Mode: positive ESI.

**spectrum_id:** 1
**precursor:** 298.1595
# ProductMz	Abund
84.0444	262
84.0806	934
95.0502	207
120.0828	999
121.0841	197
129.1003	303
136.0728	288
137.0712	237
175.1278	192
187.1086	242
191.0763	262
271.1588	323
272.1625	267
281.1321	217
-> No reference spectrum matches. No formula scored well. Losses from the precursor: NH3 to 281.1321. Low-mass fragments fit 95.0502 C6H7O+, 84.0806 C5H10N+, 84.0444 C4H6NO+. Often a marker: 84.0806 (lysine or pipecolate immonium), 84.0444 (glutamate or glutamine fragment); isomers are possible. Retention time: 1.3 min.

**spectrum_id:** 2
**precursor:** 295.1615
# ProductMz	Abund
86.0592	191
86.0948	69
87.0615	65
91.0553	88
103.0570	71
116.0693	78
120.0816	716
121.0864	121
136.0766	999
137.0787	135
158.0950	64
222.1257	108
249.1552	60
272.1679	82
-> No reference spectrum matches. Formula candidates: C10H23N4O6+, score 0.29. Low-mass fragments fit 120.0816 C8H10N+, 91.0553 C7H7+, 86.0592 C4H8NO+. Often a marker: 120.0816 (phenylalanine immonium); isomers are possible. Retention time: 1.3 min.

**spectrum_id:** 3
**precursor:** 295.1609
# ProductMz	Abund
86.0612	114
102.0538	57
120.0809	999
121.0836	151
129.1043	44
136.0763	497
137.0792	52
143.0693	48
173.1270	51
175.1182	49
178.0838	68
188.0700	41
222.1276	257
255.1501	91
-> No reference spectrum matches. No formula scored well. Low-mass fragments fit 120.0809 C8H10N+, 86.0612 C4H8NO+. Often a marker: 120.0809 (phenylalanine immonium); isomers are possible. Retention time: 1.3 min.

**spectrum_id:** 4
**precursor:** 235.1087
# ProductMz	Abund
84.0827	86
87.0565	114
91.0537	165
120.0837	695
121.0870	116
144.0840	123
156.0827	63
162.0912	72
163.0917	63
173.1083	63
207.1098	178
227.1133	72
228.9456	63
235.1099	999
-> Ion C12H15N2O3+, likely [M+H]+ of C12H14N2O3; structure open. Retention time: 1.4 min.

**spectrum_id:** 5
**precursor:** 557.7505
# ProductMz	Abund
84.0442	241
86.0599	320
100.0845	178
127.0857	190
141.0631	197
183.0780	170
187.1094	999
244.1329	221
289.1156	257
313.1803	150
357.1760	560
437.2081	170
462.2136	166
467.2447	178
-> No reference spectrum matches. No formula scored well. Low-mass fragments fit 86.0599 C4H8NO+, 84.0442 C4H6NO+. Often a marker: 84.0442 (glutamate or glutamine fragment); isomers are possible. Retention time: 1.4 min.

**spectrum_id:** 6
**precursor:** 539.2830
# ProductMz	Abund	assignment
84.0834	79
127.0865	738	C6H11N2O+
155.0819	577	C7H11N2O2+
189.0874	79	C7H13N2O4+
215.1394	360	C10H19N2O3+
254.1477	81	C7H20N5O5+
268.1283	137
272.1568	106	C7H22N5O6+
288.1010	97
325.1445	154
385.2101	131	C17H29N4O6+
482.2560	93
521.2729	121	C24H37N6O7+ (loss of H2O)
539.2813	999	C24H39N6O8+ (precursor)
-> Ion C24H39N6O8+, likely [M+H]+ of C24H38N6O8; structure open. A better scan would help confirm this. Retention time: 1.4 min.
Possible structures for C24H38N6O8 [M+H]+ (probability): CC(C)C(NC(=O)C1CCCN1C(=O)CNC(=O)C1CC(O)CN1C(=O)C1CCCN1C(=O)CN)C(=O)O (in silico) 0.18 | none of these 0.82

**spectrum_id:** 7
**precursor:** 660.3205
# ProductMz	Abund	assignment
86.0974	170	C5H12N+
143.0821	116	C6H11N2O2+
143.1194	70	C7H15N2O+
159.0758	119
171.0782	287	C7H11N2O3+
225.0923	76	C15H13O2+
256.1638	72	C7H22N5O5+
284.1605	107
288.1237	64
373.2094	895
374.2110	246
571.2726	451	C24H39N6O10+ (loss of C3H7NO2)
572.2806	125
660.3182	999	C27H46N7O12+ (precursor)
-> Best ion formula, uncertain: C27H46N7O12+. Retention time: 1.4 min.

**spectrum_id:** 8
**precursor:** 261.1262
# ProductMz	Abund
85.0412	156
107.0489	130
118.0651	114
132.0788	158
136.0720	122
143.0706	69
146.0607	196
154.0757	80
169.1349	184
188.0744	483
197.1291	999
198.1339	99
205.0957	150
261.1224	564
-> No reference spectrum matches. No formula scored well. Low-mass fragments fit 169.1349 C9H17N2O+. Retention time: 1.4 min.

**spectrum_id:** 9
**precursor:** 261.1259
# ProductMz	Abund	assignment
107.0491	340	C7H7O+
118.0657	180	C8H8N+
132.0812	415	C9H10N+
136.0754	409	C8H10NO+
144.0851	188
146.0604	357	C9H8NO+
155.0850	142	C12H11+
159.0904	150
188.0713	442	C11H10NO2+ (loss of C3H7NO)
197.1297	791
205.0980	459	C11H13N2O2+ (loss of C3H4O)
216.1121	242
233.1270	155
261.1244	999	C14H17N2O3+ (precursor)
-> Ion formula C14H17N2O3+; adduct and structure open. Possibly formed in the source. Retention time: 1.5 min.

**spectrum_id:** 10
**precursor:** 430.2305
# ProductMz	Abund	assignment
86.0611	695	C4H8NO+
86.0952	100
101.0712	96	C4H9N2O+
110.0723	92	C5H8N3+
143.1174	119
147.0780	127	C5H11N2O3+
171.0761	217	C7H11N2O3+
171.1110	108
260.1261	999
261.1401	134
302.1735	845
371.1880	136
407.7463	100
427.7276	106
-> Ion C18H32N5O7+, likely [M+H]+ of C18H31N5O7; structure open. Likely class: Carboxylic acids and derivatives. A better scan would help confirm this. Retention time: 1.5 min.
Possible structures for C18H31N5O7 [M+H]+ (probability): CC(C)CC(NC(=O)CN)C(=O)N1CC(O)CC1C(=O)NCC(=O)NC(C)C(=O)O (in silico) 0.08 | CCC(C)C(NC(=O)CN)C(=O)N1CC(O)CC1C(=O)NCC(=O)NC(C)C(=O)O (in silico) 0.03 | none of these 0.89

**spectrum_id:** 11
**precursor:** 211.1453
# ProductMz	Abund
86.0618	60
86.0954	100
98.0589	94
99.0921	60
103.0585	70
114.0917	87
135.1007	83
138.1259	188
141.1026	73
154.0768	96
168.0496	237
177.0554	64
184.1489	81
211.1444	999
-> Best ion formula, uncertain: C11H19N2O2+. Retention time: 1.5 min.

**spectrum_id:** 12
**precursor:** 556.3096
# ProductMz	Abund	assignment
84.0819	107	C5H10N+
127.0847	134
129.1027	304	C6H13N2O+
147.0763	195	C5H11N2O3+
157.0978	140	C7H13N2O2+
158.0958	140	C11H12N+
203.1062	105	C13H15O2+
212.1458	99
244.1300	841
301.1548	999	C17H21N2O3+
302.1556	123
382.2433	103
400.2191	561
556.3083	580	C24H42N7O8+ (precursor)
-> Ion C24H42N7O8+, likely [M+H]+ of C24H41N7O8; structure open. A better scan would help confirm this. Retention time: 1.5 min.

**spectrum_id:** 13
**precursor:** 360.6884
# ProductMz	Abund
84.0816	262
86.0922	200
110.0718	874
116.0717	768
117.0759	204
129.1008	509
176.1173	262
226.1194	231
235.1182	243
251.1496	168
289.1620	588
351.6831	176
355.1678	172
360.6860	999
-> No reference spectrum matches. No formula scored well. Low-mass fragments fit 116.0717 C5H10NO2+, 84.0816 C5H10N+. Often a marker: 84.0816 (lysine or pipecolate immonium); isomers are possible. Retention time: 1.5 min.

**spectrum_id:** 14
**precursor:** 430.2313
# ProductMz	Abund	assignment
86.0609	268	C4H8NO+
86.0959	37
87.0625	36
101.0693	42
143.0814	121	C6H11N2O2+
143.1191	71	C7H15N2O+
171.0769	184	C7H11N2O3+
215.1381	53
242.1178	59	C15H16NO2+
284.1623	55	C13H22N3O4+
296.1959	39
302.1709	999	C13H24N3O5+
303.1786	155
412.2275	31
-> Ion C18H32N5O7+, likely [M+H]+ of C18H31N5O7; structure open. Likely class: Carboxylic acids and derivatives. A better scan would help confirm this. Retention time: 1.5 min.
Possible structures for C18H31N5O7 [M+H]+ (probability): CC(C)CC(NC(=O)CN)C(=O)N1CC(O)CC1C(=O)NCC(=O)NC(C)C(=O)O (in silico) 0.08 | CCC(C)C(NC(=O)CN)C(=O)N1CC(O)CC1C(=O)NCC(=O)NC(C)C(=O)O (in silico) 0.03 | none of these 0.89

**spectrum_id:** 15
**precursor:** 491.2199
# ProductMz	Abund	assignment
101.0237	99	C4H5O3+
120.0820	138	C8H10N+
153.0667	99	C7H9N2O2+
171.0770	71	C7H11N2O3+
182.0481	325	C5H12NO4S+
229.1541	999	C11H21N2O3+
230.1563	242
263.0737	207	C14H15O3S+
264.0787	70
360.6903	112
365.1707	90	C18H25N2O6+
427.2125	84
473.2003	86
488.2609	77
-> Best ion formula, uncertain: C20H35N4O8S+. A better scan would help confirm this. Retention time: 1.5 min.

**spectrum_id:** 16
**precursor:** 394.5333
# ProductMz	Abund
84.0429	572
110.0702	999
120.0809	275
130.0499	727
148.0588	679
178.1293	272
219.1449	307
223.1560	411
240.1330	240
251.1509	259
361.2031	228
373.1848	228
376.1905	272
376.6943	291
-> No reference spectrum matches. No formula scored well. Low-mass fragments fit 130.0499 C5H8NO3+, 120.0809 C8H10N+. Often a marker: 120.0809 (phenylalanine immonium); isomers are possible. Retention time: 1.5 min.

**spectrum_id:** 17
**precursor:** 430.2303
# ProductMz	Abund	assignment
86.0599	150	C4H8NO+
143.0792	58
171.0772	128	C7H11N2O3+
189.1239	44	C8H17N2O3+
299.1345	31
302.1736	999
303.1768	172
-> Ion C18H32N5O7+, likely [M+H]+ of C18H31N5O7; structure open. A better scan would help confirm this. Retention time: 1.6 min.

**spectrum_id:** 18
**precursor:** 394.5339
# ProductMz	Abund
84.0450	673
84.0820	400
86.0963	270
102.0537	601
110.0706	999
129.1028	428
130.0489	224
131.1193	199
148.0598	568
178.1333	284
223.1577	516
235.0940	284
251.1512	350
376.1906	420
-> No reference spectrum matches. No formula scored well. Low-mass fragments fit 131.1193 C6H15N2O+, 86.0963 C5H12N+, 84.0820 C5H10N+, 84.0450 C4H6NO+. Often a marker: 86.0963 (leucine or isoleucine immonium), 84.0820 (lysine or pipecolate immonium), 84.0450 (glutamate or glutamine fragment); isomers are possible. Retention time: 1.6 min.

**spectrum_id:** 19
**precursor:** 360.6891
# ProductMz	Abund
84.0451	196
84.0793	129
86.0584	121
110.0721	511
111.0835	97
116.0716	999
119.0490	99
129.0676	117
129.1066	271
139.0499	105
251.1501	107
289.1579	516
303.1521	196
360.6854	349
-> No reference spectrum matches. No formula scored well. Low-mass fragments fit 116.0716 C5H10NO2+, 84.0451 C4H6NO+. Often a marker: 84.0451 (glutamate or glutamine fragment); isomers are possible. Retention time: 1.6 min.

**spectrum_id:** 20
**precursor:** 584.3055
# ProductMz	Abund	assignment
127.0853	431
129.0998	115
155.0813	242	C7H11N2O2+
171.0790	159	C10H9N3+•
268.1267	86	C7H18N5O6+
325.1480	111
325.1937	65	C20H25N2O2+
410.2380	95
411.2421	64
430.2302	91
438.2319	220	C15H32N7O8+
439.2410	145	C17H35N4O9+
567.2935	124
584.3041	999	C25H42N7O9+ (precursor)
-> Ion C25H42N7O9+, likely [M+H]+ of C25H41N7O9; structure open. A better scan would help confirm this. Retention time: 1.6 min.

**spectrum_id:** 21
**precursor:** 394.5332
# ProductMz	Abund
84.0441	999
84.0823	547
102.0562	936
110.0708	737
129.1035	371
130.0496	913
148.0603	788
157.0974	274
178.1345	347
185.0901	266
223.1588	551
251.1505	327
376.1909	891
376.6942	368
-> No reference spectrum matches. No formula scored well. Low-mass fragments fit 129.1035 C6H13N2O+, 102.0562 C4H8NO2+. Retention time: 1.6 min.

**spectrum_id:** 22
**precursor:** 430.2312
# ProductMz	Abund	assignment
86.0602	217	C4H8NO+
143.0802	73
171.0782	170	C7H11N2O3+
302.1723	999	C13H24N3O5+
303.1739	125
-> Ion C18H32N5O7+, likely [M+H]+ of C18H31N5O7; structure open. A better scan would help confirm this. Retention time: 1.6 min.
Possible structures for C18H31N5O7 [M+H]+ (probability): CC(C)CC(NC(=O)CN)C(=O)N1CC(O)CC1C(=O)NCC(=O)NC(C)C(=O)O (in silico) 0.08 | CCC(C)C(NC(=O)CN)C(=O)N1CC(O)CC1C(=O)NCC(=O)NC(C)C(=O)O (in silico) 0.03 | none of these 0.89

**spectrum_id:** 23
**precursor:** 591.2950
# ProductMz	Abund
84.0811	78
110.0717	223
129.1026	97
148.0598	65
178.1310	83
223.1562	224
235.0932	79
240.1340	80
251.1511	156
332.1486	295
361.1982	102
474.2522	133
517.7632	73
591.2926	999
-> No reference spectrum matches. No formula scored well. Low-mass fragments fit 84.0811 C5H10N+. Often a marker: 84.0811 (lysine or pipecolate immonium); isomers are possible. Retention time: 1.6 min.

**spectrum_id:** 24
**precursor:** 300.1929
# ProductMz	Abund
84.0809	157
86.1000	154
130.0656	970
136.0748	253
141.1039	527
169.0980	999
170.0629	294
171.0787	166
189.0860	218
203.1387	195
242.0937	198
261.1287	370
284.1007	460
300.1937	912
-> Best ion formula, uncertain: C14H26N3O4+. Retention time: 1.6 min.

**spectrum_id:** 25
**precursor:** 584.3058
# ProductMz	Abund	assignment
127.0868	374	C6H11N2O+
129.1019	72	C6H13N2O+
143.0810	123
147.0777	83	C5H11N2O3+
155.0819	382	C7H11N2O2+
171.0774	153	C7H11N2O3+
240.1397	62	C16H18NO+
250.1176	68
268.1354	63
325.1569	82
430.2307	155	C18H32N5O7+
438.2343	262
439.2350	79
584.3069	999	C25H42N7O9+ (precursor)
-> Ion C25H42N7O9+, likely [M+H]+ of C25H41N7O9; structure open. Retention time: 1.6 min.

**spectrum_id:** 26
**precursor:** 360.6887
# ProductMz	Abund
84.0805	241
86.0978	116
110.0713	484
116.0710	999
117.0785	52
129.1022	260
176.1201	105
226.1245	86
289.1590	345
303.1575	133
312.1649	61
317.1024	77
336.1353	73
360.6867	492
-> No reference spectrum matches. No formula scored well. Low-mass fragments fit 116.0710 C5H10NO2+, 86.0978 C5H12N+, 84.0805 C5H10N+. Often a marker: 84.0805 (lysine or pipecolate immonium); isomers are possible. Retention time: 1.7 min.

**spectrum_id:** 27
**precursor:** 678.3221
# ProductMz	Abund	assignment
147.0767	80	C5H11N2O3+
165.0787	93
189.0775	101
190.0649	168	C14H8N+
193.0750	90	C10H11NO3+•
217.0726	95
235.0837	566
236.0884	114
244.1298	232
304.1061	392
305.1113	79
322.1208	202
435.1984	205
678.3224	999	C29H44N9O10+ (precursor)
-> Best ion formula, uncertain: C29H44N9O10+. Retention time: 1.7 min.

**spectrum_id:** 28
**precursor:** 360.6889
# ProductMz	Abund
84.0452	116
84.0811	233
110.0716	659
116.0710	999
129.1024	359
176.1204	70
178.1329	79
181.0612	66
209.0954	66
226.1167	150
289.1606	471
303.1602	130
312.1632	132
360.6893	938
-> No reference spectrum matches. No formula scored well. Low-mass fragments fit 116.0710 C5H10NO2+, 84.0811 C5H10N+, 84.0452 C4H6NO+. Often a marker: 84.0811 (lysine or pipecolate immonium); isomers are possible. Retention time: 1.7 min.

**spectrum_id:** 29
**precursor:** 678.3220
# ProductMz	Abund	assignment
147.0780	104	C5H11N2O3+
165.0811	60
189.0777	102
190.0639	235	C11H10O3+•
217.0744	100	C12H11NO3+•
235.0807	415
236.0847	84
244.1315	85
294.1275	92
304.1040	412
305.1074	62
322.1161	151
435.2042	168
678.3240	999	C29H44N9O10+ (precursor)
-> Best ion formula, uncertain: C29H44N9O10+. Retention time: 1.7 min.

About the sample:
Organism listed for the study: Homo sapiens
Acquired on: maXis
Sample metadata: extract: SPE, 100% methanol elution; setting: aerobic; strain: Lactobacillus crispatus EX533959VC07; material: culture supernatant; medium: brain heart infusion broth; method: C18 reverse phase, positive ESI, maXis Impact HD
Study: HMP cultures full set
Tags: bacteria, cultures, gut
